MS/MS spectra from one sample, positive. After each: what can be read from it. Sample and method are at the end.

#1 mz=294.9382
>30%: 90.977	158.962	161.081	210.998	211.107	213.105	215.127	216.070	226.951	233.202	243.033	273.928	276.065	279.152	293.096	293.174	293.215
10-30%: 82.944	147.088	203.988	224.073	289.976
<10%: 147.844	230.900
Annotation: Reads as inorganic or metal-containing ion. This scan alone may not settle the call. Elutes at 10.0 min.

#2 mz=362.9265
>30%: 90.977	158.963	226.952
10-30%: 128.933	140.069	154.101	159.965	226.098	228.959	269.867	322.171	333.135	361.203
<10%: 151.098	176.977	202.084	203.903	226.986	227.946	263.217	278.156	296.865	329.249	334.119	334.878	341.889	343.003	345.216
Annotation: Reads as inorganic or metal-containing ion. This scan alone may not settle the call. Elutes at 9.9 min.

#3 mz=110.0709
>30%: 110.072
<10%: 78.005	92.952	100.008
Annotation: Tentative composition C5H8N3+. This scan alone may not settle the call. Elutes at 9.9 min.

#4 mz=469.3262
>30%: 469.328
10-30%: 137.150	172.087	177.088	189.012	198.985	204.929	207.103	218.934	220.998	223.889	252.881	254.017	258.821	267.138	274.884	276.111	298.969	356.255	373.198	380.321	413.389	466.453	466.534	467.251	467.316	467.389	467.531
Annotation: Tentative composition C28H46NaO4+. Another ion of the same compound would help confirm this. Some main peaks are unassigned, so the spectrum may be mixed. Elutes at 9.6 min.

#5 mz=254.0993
>30%: 172.097 [C8H14NO3+ (C2H3NaO2 lost)]	254.101 [C10H17NNaO5+ (precursor)]
<10%: 87.045 [C4H7O2+]	97.892	100.093	118.988	123.045 [C7H7O2+]	131.832	135.973	136.063	158.078 [C5H13NNaO3+ (C5H4O2 lost)]	169.906	171.038	173.104	174.100	182.134	184.981	186.029	186.113 [C9H16NO3+ (CHNaO2 lost)]	194.078 [C8H13NNaO3+ (C2H4O2 lost)]	194.102 [C7H16NO5+ (C3HNa lost)]	205.006	212.123	213.114	237.180	239.104	239.147	243.098
Annotation: Tentative composition C10H17NNaO5+. Elutes at 9.9 min.
Structure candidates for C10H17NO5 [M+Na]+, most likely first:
2-[acetyl(2-acetyloxyethyl)amino]ethyl acetate, CC(=O)OCCN(CCOC(C)=O)C(C)=O (0.38)
not listed (0.62)

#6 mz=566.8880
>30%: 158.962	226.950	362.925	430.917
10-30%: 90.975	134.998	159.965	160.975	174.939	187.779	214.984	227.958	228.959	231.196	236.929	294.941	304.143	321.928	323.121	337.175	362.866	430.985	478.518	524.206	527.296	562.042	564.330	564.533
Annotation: Reads as inorganic or metal-containing ion. This scan alone may not settle the call. Elutes at 9.9 min.

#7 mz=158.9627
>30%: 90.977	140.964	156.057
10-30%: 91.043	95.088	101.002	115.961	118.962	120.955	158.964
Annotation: Reads as inorganic or metal-containing ion. This scan alone may not settle the call. Elutes at 10.0 min.

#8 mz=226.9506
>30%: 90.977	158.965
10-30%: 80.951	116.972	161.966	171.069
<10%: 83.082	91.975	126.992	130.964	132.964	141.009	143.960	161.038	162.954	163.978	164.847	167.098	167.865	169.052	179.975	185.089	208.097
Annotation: Reads as inorganic or metal-containing ion. Elutes at 9.8 min.

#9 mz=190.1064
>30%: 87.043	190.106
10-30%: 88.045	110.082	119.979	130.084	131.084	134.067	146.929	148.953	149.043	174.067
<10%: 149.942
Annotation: Tentative composition C8H16NO4+. This scan alone may not settle the call. Elutes at 9.6 min.

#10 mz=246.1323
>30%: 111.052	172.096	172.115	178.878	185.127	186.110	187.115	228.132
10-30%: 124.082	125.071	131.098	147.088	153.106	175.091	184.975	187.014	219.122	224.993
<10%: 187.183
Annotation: Tentative composition C11H20NO5+. Another ion of the same compound would help confirm this. Some main peaks are unassigned, so the spectrum may be mixed. Elutes at 9.7 min.

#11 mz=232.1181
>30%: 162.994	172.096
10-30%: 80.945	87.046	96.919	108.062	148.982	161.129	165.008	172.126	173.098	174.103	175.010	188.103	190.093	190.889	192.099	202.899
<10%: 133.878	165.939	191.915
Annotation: Tentative composition C10H18NO5+. Another ion of the same compound would help confirm this. Some main peaks are unassigned, so the spectrum may be mixed. Elutes at 9.8 min.

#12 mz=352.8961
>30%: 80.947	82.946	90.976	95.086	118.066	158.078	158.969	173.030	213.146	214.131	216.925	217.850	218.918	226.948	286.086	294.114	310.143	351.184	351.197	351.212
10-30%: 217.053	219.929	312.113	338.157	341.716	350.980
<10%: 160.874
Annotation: Reads as inorganic or metal-containing ion. This scan alone may not settle the call. Elutes at 9.9 min.

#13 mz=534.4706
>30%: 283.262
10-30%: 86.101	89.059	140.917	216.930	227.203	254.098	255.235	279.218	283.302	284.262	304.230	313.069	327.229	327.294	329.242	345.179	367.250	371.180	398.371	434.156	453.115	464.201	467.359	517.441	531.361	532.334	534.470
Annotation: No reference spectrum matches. No formula scored well. Losses from the precursor: NH3 to 517.441. Low-mass fragments fit 89.059 C4H9O2+. Elutes at 9.7 min.

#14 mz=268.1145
>30%: 172.095	186.112 [C9H16NO3+ (C2H3NaO2 lost)]	268.113 [C11H19NNaO5+ (precursor)]
10-30%: 101.058 [C5H9O2+]	118.053	155.043	191.142	194.080	199.097 [C10H15O4+ (CH4NNaO lost)]	208.098 [C11H14NO3+ (H5NaO2 lost)]	228.944
<10%: 149.091	153.810	185.132	186.979	198.859	208.209	216.131	233.181	251.123	266.203
Annotation: Likely formula C11H19NO5 ([M+Na]+, ion C11H19NNaO5+). Likely class: Carboxylic acids and derivatives. This scan alone may not settle the call. Elutes at 9.8 min.
Structure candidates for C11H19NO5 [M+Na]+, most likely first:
CCC(=O)OCCN(CCOC(C)=O)C(C)=O (in silico) (0.09)
2-[formyl(2-propanoyloxyethyl)amino]ethyl propanoate, CCC(=O)OCCN(C=O)CCOC(=O)CC (0.08)
not listed (0.83)

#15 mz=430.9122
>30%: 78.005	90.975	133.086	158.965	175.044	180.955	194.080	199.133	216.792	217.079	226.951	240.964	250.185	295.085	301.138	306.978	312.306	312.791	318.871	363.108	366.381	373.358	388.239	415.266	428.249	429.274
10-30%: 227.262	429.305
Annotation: Reads as inorganic or metal-containing ion. This scan alone may not settle the call. Elutes at 9.7 min.

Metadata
Organism: Homo sapiens
Acquired on: maXis
Method: C18 positive ESI, maXis Q-TOF
Treatment: personal products before study
Time: week 0
Clinical group: healthy
Material: skin swab, Foot
Dataset: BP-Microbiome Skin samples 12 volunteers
